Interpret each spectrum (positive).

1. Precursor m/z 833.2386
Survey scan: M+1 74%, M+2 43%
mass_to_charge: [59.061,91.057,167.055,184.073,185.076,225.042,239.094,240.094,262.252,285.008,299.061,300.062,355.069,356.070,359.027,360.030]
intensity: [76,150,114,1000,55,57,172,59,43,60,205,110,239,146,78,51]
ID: Reads as siloxane background ion. Eluted at 21.9 min. CE 27.5.

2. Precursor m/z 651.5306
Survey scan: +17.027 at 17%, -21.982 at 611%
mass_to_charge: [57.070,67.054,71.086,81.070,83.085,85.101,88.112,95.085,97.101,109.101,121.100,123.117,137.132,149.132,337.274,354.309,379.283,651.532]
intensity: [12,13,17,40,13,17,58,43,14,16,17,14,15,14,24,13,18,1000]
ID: By mass alone: 149.132 C11H17+, 123.117 C9H15+, 109.101 C8H13+, 97.101 C7H13+, 95.085 C7H11+, 88.112 C5H14N+, 85.101 C6H13+, 83.085 C6H11+, 81.070 C6H9+, 71.086 C5H11+, 67.054 C5H7+, 57.070 C4H9+. No confident formula. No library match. Eluted at 21.5 min. CE 27.5.

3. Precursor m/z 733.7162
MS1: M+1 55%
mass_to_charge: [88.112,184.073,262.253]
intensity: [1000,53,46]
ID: Tentative formulas, best first: C47H93N2O3+, score 0.55. Top candidate: [M+H]+ of C47H92N2O3. Under C47H93N2O3+: fragments: 262.253 C18H32N+, 88.112 C5H14N+. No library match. Eluted at 21.6 min. CE 27.5.

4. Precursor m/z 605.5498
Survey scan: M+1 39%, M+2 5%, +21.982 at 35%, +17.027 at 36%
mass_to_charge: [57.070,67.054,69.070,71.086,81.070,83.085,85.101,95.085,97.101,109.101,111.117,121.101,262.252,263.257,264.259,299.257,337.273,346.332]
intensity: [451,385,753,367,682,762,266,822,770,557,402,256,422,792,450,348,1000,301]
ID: Best ion formula, uncertain: C39H73O4+. Eluted at 21.7 min. CE 27.5.
Annotated peaks: 57.070: C4H9+ | 67.054: C5H7+ | 69.070: C5H9+ | 71.086: C5H11+ | 81.070: C6H9+ | 83.085: C6H11+ | 85.101: C6H13+ | 95.085: C7H11+ | 97.101: C7H13+ | 109.101: C8H13+ | 111.117: C8H15+ | 121.101: C9H13+ | 299.257: C18H35O3+ | 337.273: C21H37O3+

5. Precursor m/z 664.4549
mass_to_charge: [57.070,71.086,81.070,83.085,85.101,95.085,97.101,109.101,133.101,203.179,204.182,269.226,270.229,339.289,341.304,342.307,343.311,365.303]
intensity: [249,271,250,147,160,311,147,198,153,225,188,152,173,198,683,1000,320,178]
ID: Best ion formula, uncertain: C42H64O4P+. The selected precursor is its M+1 isotope peak. The spectrum may be mixed. Eluted at 21.5 min. CE 27.5.

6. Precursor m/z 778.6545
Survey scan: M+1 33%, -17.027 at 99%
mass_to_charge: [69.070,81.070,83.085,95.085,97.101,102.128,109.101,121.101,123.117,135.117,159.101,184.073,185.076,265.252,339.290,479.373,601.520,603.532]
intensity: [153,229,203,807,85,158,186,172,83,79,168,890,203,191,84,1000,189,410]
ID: By mass alone: 159.101 C8H15O3+, 135.117 C10H15+, 123.117 C9H15+, 121.101 C9H13+, 109.101 C8H13+, 102.128 C6H16N+, 97.101 C7H13+, 95.085 C7H11+, 83.085 C6H11+, 81.070 C6H9+, 69.070 C5H9+. No confident formula. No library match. Eluted at 21.8 min. CE 27.5.

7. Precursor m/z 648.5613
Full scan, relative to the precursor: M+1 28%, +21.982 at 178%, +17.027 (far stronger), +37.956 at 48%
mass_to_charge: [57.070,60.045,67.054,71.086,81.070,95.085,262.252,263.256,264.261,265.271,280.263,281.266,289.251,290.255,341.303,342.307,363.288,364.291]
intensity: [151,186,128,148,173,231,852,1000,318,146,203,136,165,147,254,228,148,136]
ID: By mass alone: 95.085 C7H11+, 81.070 C6H9+, 71.086 C5H11+, 67.054 C5H7+, 60.045 C2H6NO+, 57.070 C4H9+. No confident formula. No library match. Eluted at 21.8 min. CE 27.5.

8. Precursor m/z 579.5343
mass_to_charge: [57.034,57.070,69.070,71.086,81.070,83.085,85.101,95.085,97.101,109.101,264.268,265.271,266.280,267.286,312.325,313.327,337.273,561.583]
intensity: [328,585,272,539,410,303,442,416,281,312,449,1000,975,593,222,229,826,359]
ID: By mass alone: 109.101 C8H13+, 97.101 C7H13+, 95.085 C7H11+, 85.101 C6H13+, 83.085 C6H11+, 81.070 C6H9+, 71.086 C5H11+, 69.070 C5H9+, 57.070 C4H9+, 57.034 C3H5O+. No confident formula. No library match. The spectrum may be mixed. Eluted at 21.6 min. CE 27.5.

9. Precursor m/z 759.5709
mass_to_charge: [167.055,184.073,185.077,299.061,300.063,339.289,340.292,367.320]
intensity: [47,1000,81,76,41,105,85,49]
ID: Likely CCCCCCCCC=CCCCCCCCC(=O)OCC(COP(=O)(O)OCCNC)OC(=O)CCCCCCCC=CCCCCCCCC or a close isomer (C42H80NO8P, [M+H]+). Likely class: Glycerophospholipids. The selected precursor is its M+1 isotope peak. The spectrum may be mixed. Eluted at 21.8 min. CE 27.5.

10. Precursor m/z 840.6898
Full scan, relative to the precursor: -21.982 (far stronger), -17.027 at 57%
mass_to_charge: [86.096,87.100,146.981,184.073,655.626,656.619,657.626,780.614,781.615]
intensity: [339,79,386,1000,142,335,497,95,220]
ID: Losses from the precursor: C3H9N to 781.615. By mass alone: 86.096 C5H12N+. No confident formula. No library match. Eluted at 21.8 min. CE 27.5.

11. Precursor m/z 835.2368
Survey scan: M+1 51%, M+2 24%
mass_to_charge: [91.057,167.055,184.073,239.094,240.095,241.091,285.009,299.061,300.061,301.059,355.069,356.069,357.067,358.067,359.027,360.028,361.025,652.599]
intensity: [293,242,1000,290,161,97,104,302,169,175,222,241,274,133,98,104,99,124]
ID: No confident formula. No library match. Eluted at 21.7 min. CE 27.5.

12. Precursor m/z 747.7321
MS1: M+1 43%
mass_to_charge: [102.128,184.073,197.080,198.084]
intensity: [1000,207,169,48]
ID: By mass alone: 102.128 C6H16N+. Tentative formulas, best first: C48H95N2O3+, score 0.71. Top candidate: [M+H]+ of C48H94N2O3. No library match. Eluted at 21.6 min. CE 27.5.

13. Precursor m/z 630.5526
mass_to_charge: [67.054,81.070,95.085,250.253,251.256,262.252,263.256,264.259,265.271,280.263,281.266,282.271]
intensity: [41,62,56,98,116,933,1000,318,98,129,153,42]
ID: By mass alone: 95.085 C7H11+, 81.070 C6H9+. No confident formula. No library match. The spectrum may be mixed. Eluted at 21.6 min. CE 27.5.

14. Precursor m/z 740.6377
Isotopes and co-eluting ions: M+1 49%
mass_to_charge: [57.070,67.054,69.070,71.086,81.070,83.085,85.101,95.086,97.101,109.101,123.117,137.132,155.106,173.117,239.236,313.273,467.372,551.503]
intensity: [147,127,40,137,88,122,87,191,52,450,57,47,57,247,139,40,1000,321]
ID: Best ion formula, uncertain: C44H86NO7+. Eluted at 21.8 min. CE 27.5.
Annotated peaks: 57.070: C4H9+ | 67.054: C5H7+ | 69.070: C5H9+ | 71.086: C5H11+ | 81.070: C6H9+ | 83.085: C6H11+ | 85.101: C6H13+ | 95.086: C7H11+ | 97.101: C7H13+ | 109.101: C8H13+ | 123.117: C9H15+ | 137.132: C10H17+ | 155.106: C9H15O2+ | 173.117: C9H17O3+ | 239.236: C16H31O+ | 313.273: C19H37O3+ | 467.372: C28H51O5+ | 551.503: C35H67O4+

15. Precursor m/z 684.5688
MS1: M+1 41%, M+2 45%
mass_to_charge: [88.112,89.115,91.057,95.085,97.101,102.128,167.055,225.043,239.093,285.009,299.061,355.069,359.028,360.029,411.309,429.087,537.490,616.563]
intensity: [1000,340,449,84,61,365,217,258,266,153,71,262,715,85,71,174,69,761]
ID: Best ion formula, uncertain: C42H79KNO3+. Another ion of the same compound would help confirm this. Eluted at 21.6 min. CE 27.5.

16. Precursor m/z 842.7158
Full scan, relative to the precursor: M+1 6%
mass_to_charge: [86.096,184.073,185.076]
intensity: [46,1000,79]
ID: [M+H]+ of SM 44:2;O2, C49H97N2O6P. The selected precursor is its M+1 isotope peak. Eluted at 21.9 min. CE 27.5.

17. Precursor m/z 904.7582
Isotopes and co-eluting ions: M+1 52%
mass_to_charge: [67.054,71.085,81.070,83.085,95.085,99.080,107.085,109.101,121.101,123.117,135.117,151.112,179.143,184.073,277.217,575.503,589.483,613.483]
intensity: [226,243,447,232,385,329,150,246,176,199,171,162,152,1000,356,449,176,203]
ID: By mass alone: 151.112 C10H15O+, 135.117 C10H15+, 123.117 C9H15+, 121.101 C9H13+, 109.101 C8H13+, 107.085 C8H11+, 99.080 C6H11O+, 95.085 C7H11+, 83.085 C6H11+, 81.070 C6H9+, 71.085 C5H11+, 67.054 C5H7+. No confident formula. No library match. Eluted at 21.7 min. CE 27.5.

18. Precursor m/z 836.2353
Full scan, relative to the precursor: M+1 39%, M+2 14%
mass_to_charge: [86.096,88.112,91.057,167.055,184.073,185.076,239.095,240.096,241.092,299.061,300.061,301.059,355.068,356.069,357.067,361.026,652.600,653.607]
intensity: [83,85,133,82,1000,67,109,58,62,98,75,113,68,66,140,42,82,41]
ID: By mass alone: 88.112 C5H14N+, 86.096 C5H12N+. No confident formula. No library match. Eluted at 21.8 min. CE 27.5.

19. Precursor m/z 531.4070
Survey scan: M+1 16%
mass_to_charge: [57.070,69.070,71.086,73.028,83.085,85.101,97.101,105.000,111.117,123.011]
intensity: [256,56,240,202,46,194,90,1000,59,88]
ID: Likely CCCCCCCCCCCCOC(=O)CCSCCC(=O)OCCCCCCC(O)CCCCC or a close isomer (C30H58O5S, [M+H]+). Likely class: Carboxylic acids and derivatives. Eluted at 21.5 min. CE 27.5.
Chance of each structure for C30H58O5S [M+H]+: Didodecyl 3,3'-sulphinylbispropionate, CCCCCCCCCCCCOC(=O)CC[S+]([O-])CCC(=O)OCCCCCCCCCCCC: 0.30 | CCCCCCCCCCCCOC(=O)CCSCCC(=O)OCCCCCCC(O)CCCCC: 0.05 | CCCCCCCCCCCCOC(=O)CCSCC(O)C(=O)OCCCCCCCCCCCC: 0.04 | CC(C)CCCCCCCCCOC(=O)CC[S+]([O-])CCC(=O)OCCCCCCCCCC(C)C (in silico): 0.03 | CCCCCCCCCCCCOC(=O)CCSCCC(=O)OCCCCCCCCCCCCO (in silico): 0.03 | not listed: 0.55
Annotated peaks: 57.070: C4H9+ | 69.070: C5H9+ | 71.086: C5H11+ | 73.028: C3H5O2+ | 83.085: C6H11+ | 85.101: C6H13+ | 97.101: C7H13+ | 105.000: C3H5O2S+ | 111.117: C8H15+ | 123.011: C3H7O3S+

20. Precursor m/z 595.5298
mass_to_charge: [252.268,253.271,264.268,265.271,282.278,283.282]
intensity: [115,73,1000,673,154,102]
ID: Composition C37H71O5+; not identified further. Another ion of the same compound would help confirm this. Some main peaks are unassigned, so the spectrum may be mixed. The spectrum may be mixed. Eluted at 21.6 min. CE 27.5.

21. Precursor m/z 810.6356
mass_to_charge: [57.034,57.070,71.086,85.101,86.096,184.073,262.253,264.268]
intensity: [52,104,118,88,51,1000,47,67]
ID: Best ion formula, uncertain: C47H89NO7P+. The spectrum may be mixed. Eluted at 21.6 min. CE 27.5.
Annotated peaks: 57.034: C3H5O+ | 57.070: C4H9+ | 71.086: C5H11+ | 85.101: C6H13+ | 86.096: C5H12N+ | 262.253: C18H32N+ | 264.268: C18H34N+

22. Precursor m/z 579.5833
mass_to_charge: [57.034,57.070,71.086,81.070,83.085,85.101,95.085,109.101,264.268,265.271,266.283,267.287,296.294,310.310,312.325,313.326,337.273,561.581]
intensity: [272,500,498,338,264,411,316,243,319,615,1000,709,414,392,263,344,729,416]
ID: By mass alone: 109.101 C8H13+, 95.085 C7H11+, 85.101 C6H13+, 83.085 C6H11+, 81.070 C6H9+, 71.086 C5H11+, 57.070 C4H9+, 57.034 C3H5O+. No confident formula. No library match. The spectrum may be mixed. Eluted at 21.7 min. CE 27.5.

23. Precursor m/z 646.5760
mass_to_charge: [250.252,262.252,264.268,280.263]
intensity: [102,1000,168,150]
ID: A weak lead: Cer 41:4;O3, C41H75NO4, [M+H]+. The spectrum may be mixed. Eluted at 21.8 min. CE 27.5.
Annotated peaks: 250.252: C17H32N+ | 262.252: C18H32N+ | 264.268: C18H34N+ | 280.263: C18H34NO+

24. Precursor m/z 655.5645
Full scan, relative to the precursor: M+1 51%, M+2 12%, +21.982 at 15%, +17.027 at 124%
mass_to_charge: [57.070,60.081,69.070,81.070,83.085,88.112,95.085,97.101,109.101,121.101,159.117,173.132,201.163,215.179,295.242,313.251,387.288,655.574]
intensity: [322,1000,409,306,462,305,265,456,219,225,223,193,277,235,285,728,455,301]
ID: Best ion formula, uncertain: C43H75O4+. Another ion of the same compound would help confirm this. Eluted at 21.5 min. CE 27.5.
Annotated peaks: 57.070: C4H9+ | 69.070: C5H9+ | 81.070: C6H9+ | 83.085: C6H11+ | 95.085: C7H11+ | 97.101: C7H13+ | 109.101: C8H13+ | 121.101: C9H13+ | 159.117: C12H15+ | 173.132: C13H17+ | 201.163: C15H21+ | 215.179: C16H23+ | 295.242: C22H31+ | 313.251: C22H33O+ | 387.288: C25H39O3+

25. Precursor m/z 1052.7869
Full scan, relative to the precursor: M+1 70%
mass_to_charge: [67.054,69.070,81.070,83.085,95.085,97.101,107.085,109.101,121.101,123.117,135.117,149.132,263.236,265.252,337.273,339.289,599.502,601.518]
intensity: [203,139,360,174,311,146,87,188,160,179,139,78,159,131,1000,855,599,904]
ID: By mass alone: 149.132 C11H17+, 135.117 C10H15+, 123.117 C9H15+, 121.101 C9H13+, 109.101 C8H13+, 107.085 C8H11+, 97.101 C7H13+, 95.085 C7H11+, 83.085 C6H11+, 81.070 C6H9+, 69.070 C5H9+, 67.054 C5H7+. No confident formula. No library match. Eluted at 21.7 min. CE 27.5.

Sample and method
Mass spectrometer: Thermo Q Exactive Orbitrap
Sample metadata: method: positive mode; run type: pooled QC; sample source: Heart; genotype: CHCHD10 S55L Het; treatment: Control Diet; material: Heart
Title: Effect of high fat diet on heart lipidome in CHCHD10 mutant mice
